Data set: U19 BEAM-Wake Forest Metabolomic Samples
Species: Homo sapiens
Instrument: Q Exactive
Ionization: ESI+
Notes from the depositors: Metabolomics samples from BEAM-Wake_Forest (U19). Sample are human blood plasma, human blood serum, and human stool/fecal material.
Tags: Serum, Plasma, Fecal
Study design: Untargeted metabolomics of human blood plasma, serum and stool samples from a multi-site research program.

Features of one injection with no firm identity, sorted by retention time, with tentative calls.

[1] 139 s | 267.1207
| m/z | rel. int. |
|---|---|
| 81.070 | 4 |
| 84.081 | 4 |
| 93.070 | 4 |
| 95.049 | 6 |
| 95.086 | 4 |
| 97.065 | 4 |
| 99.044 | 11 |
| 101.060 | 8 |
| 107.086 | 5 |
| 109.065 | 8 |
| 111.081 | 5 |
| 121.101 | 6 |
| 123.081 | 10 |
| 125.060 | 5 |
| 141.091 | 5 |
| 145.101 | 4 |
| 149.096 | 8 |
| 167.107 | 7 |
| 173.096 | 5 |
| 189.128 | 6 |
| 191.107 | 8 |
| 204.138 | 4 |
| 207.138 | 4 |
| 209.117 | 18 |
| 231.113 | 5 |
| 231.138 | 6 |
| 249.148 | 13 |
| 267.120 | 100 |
By mass alone: 141.091 C8H13O2+, 125.060 C7H9O2+, 123.081 C8H11O+, 121.101 C9H13+, 111.081 C7H11O+, 109.065 C7H9O+, 107.086 C8H11+, 101.060 C5H9O2+, 99.044 C5H7O2+, 97.065 C6H9O+, 95.086 C7H11+, 95.049 C6H7O+, 93.070 C7H9+, 84.081 C5H10N+, 81.070 C6H9+. Possible markers: 84.081 (lysine or pipecolate immonium).

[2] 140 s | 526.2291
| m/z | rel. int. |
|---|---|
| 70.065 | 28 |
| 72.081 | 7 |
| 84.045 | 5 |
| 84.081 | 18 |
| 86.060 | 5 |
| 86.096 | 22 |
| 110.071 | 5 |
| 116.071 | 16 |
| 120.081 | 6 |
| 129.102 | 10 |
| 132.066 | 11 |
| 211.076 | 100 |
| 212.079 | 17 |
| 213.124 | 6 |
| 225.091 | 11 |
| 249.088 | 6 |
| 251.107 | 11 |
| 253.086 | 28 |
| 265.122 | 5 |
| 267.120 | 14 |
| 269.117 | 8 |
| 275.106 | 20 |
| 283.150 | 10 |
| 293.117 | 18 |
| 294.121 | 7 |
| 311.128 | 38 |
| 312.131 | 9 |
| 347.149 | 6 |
Ion formula probably C25H36NO11+.
Peak assignments: 211.076 C14H11O2+ | 225.091 C15H13O2+ | 251.107 C17H15O2+ | 253.086 C16H13O3+ | 265.122 C18H17O2+ | 269.117 C17H17O3+ | 275.106 C19H15O2+ | 347.149 C19H23O6+

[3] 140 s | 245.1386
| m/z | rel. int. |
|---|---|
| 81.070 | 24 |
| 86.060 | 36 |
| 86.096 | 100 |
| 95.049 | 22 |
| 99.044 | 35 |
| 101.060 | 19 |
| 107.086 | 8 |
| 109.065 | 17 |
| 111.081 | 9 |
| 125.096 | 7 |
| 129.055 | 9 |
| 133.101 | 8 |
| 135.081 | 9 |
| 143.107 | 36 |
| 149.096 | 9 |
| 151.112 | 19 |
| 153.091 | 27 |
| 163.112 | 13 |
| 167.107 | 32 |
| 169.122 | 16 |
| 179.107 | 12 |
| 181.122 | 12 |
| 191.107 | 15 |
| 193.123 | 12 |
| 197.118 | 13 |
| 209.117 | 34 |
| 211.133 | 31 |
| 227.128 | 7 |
Precursor loses 2 H2O to 209.117, 3 H2O to 191.107, CH2O2 + H2O to 181.122. By mass alone: 169.122 C10H17O2+, 151.112 C10H15O+, 143.107 C8H15O2+, 129.055 C6H9O3+, 125.096 C8H13O+, 111.081 C7H11O+, 109.065 C7H9O+, 107.086 C8H11+, 101.060 C5H9O2+, 99.044 C5H7O2+, 95.049 C6H7O+, 86.096 C5H12N+, 86.060 C4H8NO+, 81.070 C6H9+. Possible markers: 86.096 (leucine or isoleucine immonium).

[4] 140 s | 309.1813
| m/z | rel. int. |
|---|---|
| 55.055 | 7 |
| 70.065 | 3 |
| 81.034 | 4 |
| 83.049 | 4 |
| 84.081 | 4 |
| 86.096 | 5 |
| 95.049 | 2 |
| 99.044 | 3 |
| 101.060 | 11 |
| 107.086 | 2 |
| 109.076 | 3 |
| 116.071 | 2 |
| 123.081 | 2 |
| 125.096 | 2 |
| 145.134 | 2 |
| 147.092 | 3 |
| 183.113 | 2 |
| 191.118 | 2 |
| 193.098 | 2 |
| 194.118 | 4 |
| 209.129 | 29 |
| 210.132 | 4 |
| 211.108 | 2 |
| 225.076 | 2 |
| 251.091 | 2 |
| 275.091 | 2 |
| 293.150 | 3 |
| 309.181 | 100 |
Ranked ion formulas (unconfirmed): C16H25N2O4+ (88% of fragment height). If right, neutral C16H24N2O4, [M+H]+. If C16H25N2O4+: main product ions: 293.150 C15H21N2O4+, 211.108 C10H15N2O3+, 209.129 C11H17N2O2+, 194.118 C11H16NO2+, 193.098 C10H13N2O2+, 191.118 C11H15N2O+, 183.113 C9H15N2O2+, 147.092 C9H11N2+, 145.134 C7H17N2O+, 125.096 C8H13O+, 123.081 C8H11O+, 116.071 C5H10NO2+, 109.076 C6H9N2+, 107.086 C8H11+, 101.060 C5H9O2+, 99.044 C5H7O2+, 95.049 C6H7O+, 86.096 C5H12N+, 84.081 C5H10N+, 83.049 C5H7O+, 81.034 C5H5O+, 70.065 C4H8N+, 55.055 C4H7+.

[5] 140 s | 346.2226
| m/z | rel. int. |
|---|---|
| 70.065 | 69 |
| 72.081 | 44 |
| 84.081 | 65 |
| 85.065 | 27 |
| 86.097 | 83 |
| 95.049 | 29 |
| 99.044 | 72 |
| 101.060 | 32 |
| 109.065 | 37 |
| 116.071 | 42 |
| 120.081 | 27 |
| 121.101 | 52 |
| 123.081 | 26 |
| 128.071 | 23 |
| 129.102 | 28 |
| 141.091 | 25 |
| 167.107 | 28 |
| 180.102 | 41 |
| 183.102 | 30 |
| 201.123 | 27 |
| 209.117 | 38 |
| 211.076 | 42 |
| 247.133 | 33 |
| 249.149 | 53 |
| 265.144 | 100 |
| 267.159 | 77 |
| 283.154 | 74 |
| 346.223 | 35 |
Ion formula probably C17H32NO6+.
Peak assignments: 85.065 C5H9O+ | 95.049 C6H7O+ | 99.044 C5H7O2+ | 101.060 C5H9O2+ | 109.065 C7H9O+ | 121.101 C9H13+ | 123.081 C8H11O+ | 141.091 C8H13O2+ | 167.107 C10H15O2+ | 180.102 C10H14NO2+ | 183.102 C10H15O3+ | 247.133 C15H19O3+ loss of C2H13NO3 | 249.149 C15H21O3+ loss of C2H11NO3 | 265.144 C15H21O4+ loss of C2H11NO2 | 267.159 C15H23O4+ loss of C2H9NO2 | 283.154 C15H23O5+ loss of C2H9NO | 346.223 precursor

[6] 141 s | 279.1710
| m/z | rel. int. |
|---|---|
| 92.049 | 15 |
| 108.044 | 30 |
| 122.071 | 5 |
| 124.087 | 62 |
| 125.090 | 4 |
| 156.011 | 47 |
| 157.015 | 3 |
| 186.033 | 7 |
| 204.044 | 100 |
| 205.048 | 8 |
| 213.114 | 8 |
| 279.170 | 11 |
Ion formula probably C15H23N2O3+.

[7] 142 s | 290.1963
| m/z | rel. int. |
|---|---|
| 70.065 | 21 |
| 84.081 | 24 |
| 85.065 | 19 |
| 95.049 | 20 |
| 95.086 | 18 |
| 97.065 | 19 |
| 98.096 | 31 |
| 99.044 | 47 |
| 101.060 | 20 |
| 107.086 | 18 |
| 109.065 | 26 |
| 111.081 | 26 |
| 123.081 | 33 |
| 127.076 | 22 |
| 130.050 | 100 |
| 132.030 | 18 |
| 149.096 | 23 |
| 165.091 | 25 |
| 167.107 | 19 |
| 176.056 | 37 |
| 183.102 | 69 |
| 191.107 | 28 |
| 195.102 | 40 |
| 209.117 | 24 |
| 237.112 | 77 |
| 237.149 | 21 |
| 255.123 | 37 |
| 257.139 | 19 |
Ion formula probably C14H28NO5+.
Peak assignments: 70.065 C4H8N+ | 84.081 C5H10N+ | 85.065 C5H9O+ | 95.049 C6H7O+ | 95.086 C7H11+ | 97.065 C6H9O+ | 98.096 C6H12N+ | 99.044 C5H7O2+ | 101.060 C5H9O2+ | 107.086 C8H11+ | 109.065 C7H9O+ | 111.081 C7H11O+ | 123.081 C8H11O+ | 127.076 C7H11O2+ | 130.050 C5H8NO3+ | 132.030 C4H6NO4+ | 149.096 C10H13O+ | 176.056 C6H10NO5+ | 191.107 C12H15O2+ loss of C2H13NO3 | 195.102 C11H15O3+ loss of C3H13NO2 | 209.117 C12H17O3+ loss of C2H11NO2 | 237.149 C14H21O3+ loss of 2 H2O + NH3

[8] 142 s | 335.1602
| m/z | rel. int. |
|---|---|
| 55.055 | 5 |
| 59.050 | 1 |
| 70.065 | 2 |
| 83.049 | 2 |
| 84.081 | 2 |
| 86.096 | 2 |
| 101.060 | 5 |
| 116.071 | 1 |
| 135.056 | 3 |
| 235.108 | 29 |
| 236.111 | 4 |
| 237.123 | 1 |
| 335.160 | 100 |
Ranked ion formulas (unconfirmed): C17H23N2O5+ (93% of fragment height). If C17H23N2O5+: fragment formulas: 237.123 C12H17N2O3+, 235.108 C12H15N2O3+, 135.056 C7H7N2O+, 116.071 C5H10NO2+, 101.060 C5H9O2+, 86.096 C5H12N+, 84.081 C5H10N+, 83.049 C5H7O+, 70.065 C4H8N+, 55.055 C4H7+.
